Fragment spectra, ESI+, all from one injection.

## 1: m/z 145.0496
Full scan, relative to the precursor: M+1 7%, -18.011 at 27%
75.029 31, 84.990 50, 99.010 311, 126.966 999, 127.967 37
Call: Best ion formula, uncertain: C6H9O4+. This scan alone may not settle the call. Much of the strong signal is not assigned to this ion. RT = 658 s Collision energy 35.

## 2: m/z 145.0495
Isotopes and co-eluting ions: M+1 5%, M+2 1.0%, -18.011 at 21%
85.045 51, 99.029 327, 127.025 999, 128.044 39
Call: Best ion formula, uncertain: C6H9O4+. This scan alone may not settle the call. Much of the strong signal is not assigned to this ion. RT = 652 s Collision energy 35.

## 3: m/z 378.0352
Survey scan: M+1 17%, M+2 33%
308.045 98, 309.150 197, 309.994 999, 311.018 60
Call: Reads as inorganic or metal-containing ion. This scan alone may not settle the call. Estimated probability 0.78. RT = 661 s Collision energy 35.

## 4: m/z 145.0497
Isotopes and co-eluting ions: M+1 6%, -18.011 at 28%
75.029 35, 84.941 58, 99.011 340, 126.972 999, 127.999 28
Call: Best ion formula, uncertain: C6H9O4+. Much of the strong signal is not assigned to this ion. RT = 662 s Collision energy 35.

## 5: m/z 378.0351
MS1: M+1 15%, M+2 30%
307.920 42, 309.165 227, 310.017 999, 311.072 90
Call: Reads as inorganic or metal-containing ion. This scan alone may not settle the call. Estimated probability 0.78. RT = 669 s Collision energy 35.

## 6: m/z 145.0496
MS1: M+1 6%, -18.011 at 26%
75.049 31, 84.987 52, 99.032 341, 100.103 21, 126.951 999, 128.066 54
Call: Best ion formula, uncertain: C6H9O4+. This scan alone may not settle the call. Much of the strong signal is not assigned to this ion. RT = 650 s Collision energy 35.

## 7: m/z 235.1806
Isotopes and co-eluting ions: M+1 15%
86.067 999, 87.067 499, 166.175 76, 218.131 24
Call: Best ion formula, uncertain: C14H23N2O+. Much of the strong signal is not assigned to this ion. RT = 662 s Collision energy 35.

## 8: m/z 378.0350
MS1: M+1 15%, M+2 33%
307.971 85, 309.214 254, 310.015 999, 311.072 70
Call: Reads as inorganic or metal-containing ion. This scan alone may not settle the call. Estimated probability 0.78. RT = 667 s Collision energy 35.

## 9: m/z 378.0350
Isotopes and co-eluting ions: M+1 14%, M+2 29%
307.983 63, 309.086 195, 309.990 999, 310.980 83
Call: Reads as inorganic or metal-containing ion. This scan alone may not settle the call. Estimated probability 0.78. RT = 657 s Collision energy 35.

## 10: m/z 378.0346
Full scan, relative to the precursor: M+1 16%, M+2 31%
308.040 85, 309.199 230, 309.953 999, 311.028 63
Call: Reads as inorganic or metal-containing ion. This scan alone may not settle the call. Estimated probability 0.78. RT = 653 s Collision energy 35.

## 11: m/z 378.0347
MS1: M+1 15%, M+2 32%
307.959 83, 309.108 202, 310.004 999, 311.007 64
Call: Reads as inorganic or metal-containing ion. This scan alone may not settle the call. Estimated probability 0.78. RT = 655 s Collision energy 35.

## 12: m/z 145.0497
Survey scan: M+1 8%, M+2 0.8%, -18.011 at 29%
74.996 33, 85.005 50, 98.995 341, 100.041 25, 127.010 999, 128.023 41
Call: Best ion formula, uncertain: C6H9O4+. This scan alone may not settle the call. Much of the strong signal is not assigned to this ion. RT = 660 s Collision energy 35.

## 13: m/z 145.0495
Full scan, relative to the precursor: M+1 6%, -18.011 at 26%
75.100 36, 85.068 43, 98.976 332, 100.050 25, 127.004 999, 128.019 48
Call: Best ion formula, uncertain: C6H9O4+. This scan alone may not settle the call. Much of the strong signal is not assigned to this ion. RT = 656 s Collision energy 35.

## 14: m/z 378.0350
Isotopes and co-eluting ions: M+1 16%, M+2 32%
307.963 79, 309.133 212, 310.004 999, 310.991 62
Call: Reads as inorganic or metal-containing ion. This scan alone may not settle the call. Estimated probability 0.78. RT = 665 s Collision energy 35.

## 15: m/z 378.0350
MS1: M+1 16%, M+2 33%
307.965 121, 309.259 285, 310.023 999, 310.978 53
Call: Reads as inorganic or metal-containing ion. This scan alone may not settle the call. Estimated probability 0.78. RT = 663 s Collision energy 35.

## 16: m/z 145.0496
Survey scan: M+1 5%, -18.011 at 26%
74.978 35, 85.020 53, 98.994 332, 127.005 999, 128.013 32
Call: Best ion formula, uncertain: C6H9O4+. This scan alone may not settle the call. Much of the strong signal is not assigned to this ion. RT = 664 s Collision energy 35.

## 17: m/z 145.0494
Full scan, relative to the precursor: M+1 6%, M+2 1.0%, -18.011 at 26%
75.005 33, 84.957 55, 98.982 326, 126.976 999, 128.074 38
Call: Best ion formula, uncertain: C6H9O4+. This scan alone may not settle the call. Much of the strong signal is not assigned to this ion. RT = 654 s Collision energy 35.

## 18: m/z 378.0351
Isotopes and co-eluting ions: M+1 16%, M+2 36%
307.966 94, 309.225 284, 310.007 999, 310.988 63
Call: Reads as inorganic or metal-containing ion. This scan alone may not settle the call. Estimated probability 0.78. RT = 659 s Collision energy 35.

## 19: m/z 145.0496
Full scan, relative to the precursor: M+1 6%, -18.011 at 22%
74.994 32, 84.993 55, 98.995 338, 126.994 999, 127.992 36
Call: Best ion formula, uncertain: C6H9O4+. This scan alone may not settle the call. Much of the strong signal is not assigned to this ion. RT = 666 s Collision energy 35.

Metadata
Listed for the study as a whole: Jatropha curcas, blank sample
Mass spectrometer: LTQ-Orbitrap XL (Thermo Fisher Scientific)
Sample metadata: dev stage: stage 4; organism: Jatropha curcas; isolate: KDRI2022_SE15_JC0004; tissue: fruit
Dataset: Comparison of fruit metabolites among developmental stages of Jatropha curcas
